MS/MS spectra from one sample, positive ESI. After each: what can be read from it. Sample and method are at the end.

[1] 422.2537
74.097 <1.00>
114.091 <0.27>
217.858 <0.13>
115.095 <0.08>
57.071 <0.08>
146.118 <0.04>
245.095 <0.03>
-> Ion formula C23H36NO6+; adduct and structure open. A better scan would help confirm this. Estimated probability 0.90. Retention time: 6.5 min.
Annotated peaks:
146.118: C7H16NO2+
114.091: C6H12NO+
74.097: C4H12N+
57.071: C4H9+

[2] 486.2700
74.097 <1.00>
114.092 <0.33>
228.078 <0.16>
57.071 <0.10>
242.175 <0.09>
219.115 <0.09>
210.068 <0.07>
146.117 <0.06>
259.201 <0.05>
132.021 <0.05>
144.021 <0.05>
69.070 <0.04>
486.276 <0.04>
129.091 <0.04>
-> By mass alone: 114.092 C6H12NO+, 74.097 C4H12N+, 57.071 C4H9+. Retention time: 6.5 min.

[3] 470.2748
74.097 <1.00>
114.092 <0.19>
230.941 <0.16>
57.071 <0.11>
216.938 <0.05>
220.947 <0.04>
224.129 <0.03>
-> By mass alone: 114.092 C6H12NO+, 74.097 C4H12N+, 57.071 C4H9+. Formula candidates: C24H40NO8+, score 0.70. Retention time: 6.5 min.

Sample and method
Source given for the study: environmental samples
Instrument: Q Exactive
Depth: 5m
Material: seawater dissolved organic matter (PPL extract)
Method: LC-MS/MS positive mode, Q Exactive
Time: start (T0)
Setting: shipboard incubation experiment
Project: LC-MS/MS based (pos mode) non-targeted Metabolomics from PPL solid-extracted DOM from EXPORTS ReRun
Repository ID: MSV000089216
